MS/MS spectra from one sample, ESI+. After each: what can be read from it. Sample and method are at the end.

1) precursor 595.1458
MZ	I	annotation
80.0542	232
89.0582	594
124.0795	191
133.0858	652
146.0934	200
149.0227	496	C8H5O3+
177.1104	293
193.0484	1000	C10H9O4+
237.0739	704	C12H13O5+
359.0769	182	C18H15O8+
385.0911	595	C20H17O8+
429.1190	344	C22H21O9+
577.1344	757	C30H25O12+ loss of H2O
578.1337	180
Result: [M+H]+ of C30H26O13; a weak lead is O=C(O)c1ccc(C(=O)OCCOC(=O)c2ccc(C(=O)OCCOC(=O)c3ccc(C(=O)OCCO)cc3)cc2)cc1 or something close to it. Class: Carboxylic acids and derivatives. Estimated probability 0.51. tR 5.2 min.
Chance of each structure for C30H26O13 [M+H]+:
  0.32 O=C(O)c1ccc(C(=O)OCCOC(=O)c2ccc(C(=O)OCCOC(=O)c3ccc(C(=O)OCCO)cc3)cc2)cc1
  0.68 something else

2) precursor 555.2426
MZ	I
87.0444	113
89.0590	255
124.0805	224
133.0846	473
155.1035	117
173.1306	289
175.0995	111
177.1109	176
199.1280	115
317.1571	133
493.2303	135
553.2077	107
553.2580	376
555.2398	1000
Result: Best ion formula, uncertain: C25H40NaO12+. A better scan would help confirm this. tR 5.2 min.

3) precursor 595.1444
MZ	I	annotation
89.0591	379	C4H9O2+
102.0666	234
124.0804	220
133.0845	530
149.0213	494
155.0968	198
177.1119	209
188.1042	255
193.0485	1000	C10H9O4+
221.1351	212
237.0745	527	C12H13O5+
385.0904	588	C20H17O8+
429.1189	215	C22H21O9+
577.1309	534	C30H25O12+ loss of H2O
Result: [M+H]+ of C30H26O13; a weak lead is O=C(O)c1ccc(C(=O)OCCOC(=O)c2ccc(C(=O)OCCOC(=O)c3ccc(C(=O)OCCO)cc3)cc2)cc1 or something close to it. Class: Carboxylic acids and derivatives. Estimated probability 0.51. tR 5.2 min.
Chance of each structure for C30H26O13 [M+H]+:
  0.33 O=C(O)c1ccc(C(=O)OCCOC(=O)c2ccc(C(=O)OCCOC(=O)c3ccc(C(=O)OCCO)cc3)cc2)cc1
  0.67 something else

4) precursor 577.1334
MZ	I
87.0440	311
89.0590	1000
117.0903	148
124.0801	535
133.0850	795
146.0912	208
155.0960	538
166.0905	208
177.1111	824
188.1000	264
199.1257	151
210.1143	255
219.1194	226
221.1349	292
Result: Best ion formula, uncertain: C30H25O12+. Another ion of the same compound would help confirm this. Some main peaks are unassigned, so the spectrum may be mixed. tR 5.2 min.

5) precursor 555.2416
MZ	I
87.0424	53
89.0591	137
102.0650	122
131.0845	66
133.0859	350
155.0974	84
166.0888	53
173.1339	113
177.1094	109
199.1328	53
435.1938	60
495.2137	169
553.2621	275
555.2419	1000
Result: Best ion formula, uncertain: C25H40NaO12+. A better scan would help confirm this. tR 5.2 min.

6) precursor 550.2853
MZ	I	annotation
80.0540	161
89.0598	649	C4H9O2+
124.0792	375
129.0701	168	C10H9+
131.0871	156
133.0852	254
146.0901	206
173.1317	1000	C13H17+
174.1341	194
177.1123	211
233.1550	329
254.1403	166
473.2372	619	C23H37O10+ loss of C2H7NO2
474.2411	178
Result: Best ion formula, uncertain: C25H44NO12+. Estimated probability 0.61. tR 5.2 min.

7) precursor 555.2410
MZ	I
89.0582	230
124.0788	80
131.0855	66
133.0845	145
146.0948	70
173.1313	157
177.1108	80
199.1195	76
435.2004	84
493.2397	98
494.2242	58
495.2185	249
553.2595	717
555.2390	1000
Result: Best ion formula, uncertain: C25H40NaO12+. A better scan would help confirm this. tR 5.2 min.

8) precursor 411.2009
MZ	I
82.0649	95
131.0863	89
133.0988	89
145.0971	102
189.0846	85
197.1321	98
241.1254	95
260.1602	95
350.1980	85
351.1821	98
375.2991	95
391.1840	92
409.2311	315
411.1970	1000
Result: Best ion formula, uncertain: C19H32NaO8+. A better scan would help confirm this. tR 5.2 min.

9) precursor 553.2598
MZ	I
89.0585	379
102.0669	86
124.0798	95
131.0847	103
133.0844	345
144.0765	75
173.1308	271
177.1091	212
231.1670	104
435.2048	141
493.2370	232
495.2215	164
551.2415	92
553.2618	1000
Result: Best ion formula, uncertain: C26H42NaO11+. A better scan would help confirm this. tR 5.2 min.

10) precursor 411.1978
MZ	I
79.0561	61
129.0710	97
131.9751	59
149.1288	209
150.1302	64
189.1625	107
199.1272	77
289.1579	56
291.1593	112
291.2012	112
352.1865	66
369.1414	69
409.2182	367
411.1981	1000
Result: Best ion formula, uncertain: C19H32NaO8+. A better scan would help confirm this. tR 5.2 min.

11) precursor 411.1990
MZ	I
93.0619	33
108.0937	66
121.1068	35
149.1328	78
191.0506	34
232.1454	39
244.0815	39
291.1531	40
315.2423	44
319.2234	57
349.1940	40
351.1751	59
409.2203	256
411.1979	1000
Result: Best ion formula, uncertain: C19H32NaO8+. tR 5.2 min.

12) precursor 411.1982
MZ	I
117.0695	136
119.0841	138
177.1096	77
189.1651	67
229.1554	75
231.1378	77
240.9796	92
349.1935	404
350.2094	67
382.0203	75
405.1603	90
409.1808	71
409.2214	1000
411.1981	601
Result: Best ion formula, uncertain: C19H32NaO8+. A better scan would help confirm this. Some main peaks are unassigned, so the spectrum may be mixed. tR 5.3 min.

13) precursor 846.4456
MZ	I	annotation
81.0665	70
119.0848	434	C9H11+
120.0883	218
124.0783	91
135.0808	181	C9H11O+
221.1383	102
255.1116	88
281.1369	192	C15H21O5+
415.2098	1000	C24H31O6+
416.2147	299
432.2347	281
433.2401	86
437.1948	213	C26H29O6+
485.2566	90	C21H41O12+
Result: Best ion formula, uncertain: C48H64NO12+. Another ion of the same compound would help confirm this. Estimated probability 0.62. tR 5.3 min.

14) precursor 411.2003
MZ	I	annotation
81.0686	35
107.0843	39	C8H11+
119.0845	63	C9H11+
129.0702	23	C10H9+
149.1314	184	C11H17+
173.1288	27
228.9317	22
291.1636	63
349.1932	27
351.1797	124	C19H27O6+ loss of H5NaO2
406.1689	22
409.2197	304
409.2904	30
411.1981	1000	precursor
Result: Likely formula C19H32O8 ([M+Na]+, ion C19H32NaO8+). Class: Carboxylic acids and derivatives. A better scan would help confirm this. Estimated probability 0.92. tR 5.3 min.

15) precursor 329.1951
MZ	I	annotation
79.0552	82
81.0681	144
87.0454	65
93.0687	95	C7H9+
98.9213	65
107.0845	281	C8H11+
121.1031	152
129.0425	42
149.1321	1000	C11H17+
150.1353	116
155.1066	52	C9H15O2+
207.1757	42
327.2654	91
329.1909	75
Result: Likely formula C17H28O6 ([M+H]+, ion C17H29O6+). A better scan would help confirm this. Estimated probability 0.85. tR 5.3 min.

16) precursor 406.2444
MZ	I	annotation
84.0522	47
85.0667	43
93.0678	51
107.0833	42
121.1003	93	C9H13+
135.1222	43
149.1317	1000	C11H17+
150.1352	145
189.1624	53	C14H21+
209.1538	36
269.1759	143	C15H25O4+
327.2211	46
329.1911	358
330.2003	73
Result: Best ion formula, uncertain: C19H36NO8+. A better scan would help confirm this. Estimated probability 0.87. tR 5.3 min.

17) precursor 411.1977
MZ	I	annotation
93.0670	14
107.0851	18	C8H11+
149.1304	181
150.1343	32
167.1391	17
177.1292	14
231.1622	15
291.1532	35
349.1910	22
351.1752	120	C17H28NaO6+ loss of C2H4O2
352.1812	23
369.1568	14
409.2169	91
411.1990	1000	precursor
Result: Best ion formula, uncertain: C19H32NaO8+. A better scan would help confirm this. Estimated probability 0.86. tR 5.3 min.

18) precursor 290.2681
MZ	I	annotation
81.0718	17
88.0738	29
106.0824	30
119.0941	21
122.0817	55	C4H12NO3+
196.2065	13
225.1161	15
228.2292	33
242.2484	329	C15H32NO+ loss of CH4O2
243.2505	69
261.0110	24
272.2570	25	C16H34NO2+ loss of H2O
288.2505	46
290.2680	1000	precursor
Result: The ion is C16H36NO3+. A better scan would help confirm this. Estimated probability 0.95. tR 5.3 min.
Chance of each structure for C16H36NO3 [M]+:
  0.30 dodecyl-hydroxy-bis(2-hydroxyethyl)azanium, CCCCCCCCCCCC[N+](O)(CCO)CCO
  0.70 something else

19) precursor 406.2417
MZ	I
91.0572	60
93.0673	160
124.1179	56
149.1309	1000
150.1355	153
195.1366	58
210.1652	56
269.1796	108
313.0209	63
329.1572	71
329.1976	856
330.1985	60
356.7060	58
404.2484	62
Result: Best ion formula, uncertain: C19H36NO8+. A better scan would help confirm this. Some main peaks are unassigned, so the spectrum may be mixed. tR 5.3 min.

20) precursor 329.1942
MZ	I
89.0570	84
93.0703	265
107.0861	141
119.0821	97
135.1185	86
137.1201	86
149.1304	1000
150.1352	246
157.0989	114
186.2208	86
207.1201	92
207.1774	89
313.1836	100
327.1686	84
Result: The ion is C17H29O6+. A better scan would help confirm this. Some main peaks are unassigned, so the spectrum may be mixed. tR 5.3 min.

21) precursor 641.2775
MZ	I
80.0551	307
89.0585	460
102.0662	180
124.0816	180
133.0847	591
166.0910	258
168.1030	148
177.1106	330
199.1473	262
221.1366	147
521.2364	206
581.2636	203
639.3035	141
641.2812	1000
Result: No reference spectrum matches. No formula scored well. Fragments with one fitting formula: 89.0585 C4H9O2+. tR 5.3 min.

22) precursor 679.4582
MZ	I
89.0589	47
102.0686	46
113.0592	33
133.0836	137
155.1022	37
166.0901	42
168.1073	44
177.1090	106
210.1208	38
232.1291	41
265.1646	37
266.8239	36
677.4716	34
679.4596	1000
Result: Best ion formula, uncertain: C33H68NaO12+. Another ion of the same compound would help confirm this. tR 5.4 min.

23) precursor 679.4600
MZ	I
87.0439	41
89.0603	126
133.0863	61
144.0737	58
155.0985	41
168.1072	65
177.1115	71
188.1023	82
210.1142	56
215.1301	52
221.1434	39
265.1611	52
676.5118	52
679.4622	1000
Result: Best ion formula, uncertain: C33H68NaO12+. Another ion of the same compound would help confirm this. tR 5.4 min.

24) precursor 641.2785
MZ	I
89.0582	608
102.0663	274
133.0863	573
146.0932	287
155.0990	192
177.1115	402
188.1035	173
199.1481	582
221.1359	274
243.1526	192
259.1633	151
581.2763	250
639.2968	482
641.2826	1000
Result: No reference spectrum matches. No formula scored well. tR 5.4 min.

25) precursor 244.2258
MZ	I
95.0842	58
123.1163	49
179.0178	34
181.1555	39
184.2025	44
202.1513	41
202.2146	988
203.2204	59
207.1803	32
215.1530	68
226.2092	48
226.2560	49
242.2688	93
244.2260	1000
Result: The ion is C14H30NO2+. A better scan would help confirm this. tR 5.4 min.

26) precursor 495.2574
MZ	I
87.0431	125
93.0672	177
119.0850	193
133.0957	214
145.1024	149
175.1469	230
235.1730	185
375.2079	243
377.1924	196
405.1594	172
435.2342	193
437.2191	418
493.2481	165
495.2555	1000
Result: Best ion formula, uncertain: C24H40NaO9+. A better scan would help confirm this. tR 5.4 min.

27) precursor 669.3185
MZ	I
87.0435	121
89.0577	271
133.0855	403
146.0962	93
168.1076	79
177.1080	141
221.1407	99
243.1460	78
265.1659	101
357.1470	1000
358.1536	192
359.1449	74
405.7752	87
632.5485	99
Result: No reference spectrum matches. No formula scored well. Fragments with one fitting formula: 146.0962 C10H12N+, 87.0435 C4H7O2+. tR 5.4 min.

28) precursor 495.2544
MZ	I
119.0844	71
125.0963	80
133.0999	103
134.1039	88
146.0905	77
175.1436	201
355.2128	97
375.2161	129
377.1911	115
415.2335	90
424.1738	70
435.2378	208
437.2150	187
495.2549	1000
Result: Best ion formula, uncertain: C24H40NaO9+. A better scan would help confirm this. tR 5.4 min.

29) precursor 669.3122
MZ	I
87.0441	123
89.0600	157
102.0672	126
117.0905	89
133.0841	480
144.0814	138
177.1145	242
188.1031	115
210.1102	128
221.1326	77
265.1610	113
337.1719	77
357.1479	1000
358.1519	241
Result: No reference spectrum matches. No formula scored well. Fragments with one fitting formula: 144.0814 C10H10N+, 89.0600 C4H9O2+, 87.0441 C4H7O2+. tR 5.4 min.

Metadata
Sample origin: Homo sapiens
Instrument: maXis
Study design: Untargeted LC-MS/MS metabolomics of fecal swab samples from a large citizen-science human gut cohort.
Run details: extract: 90% ethanol, resuspended in 50% methanol; clinical group: unhealthy (not otherwise specified); material: feces
Title: AmericanGut3K dataset
Accession: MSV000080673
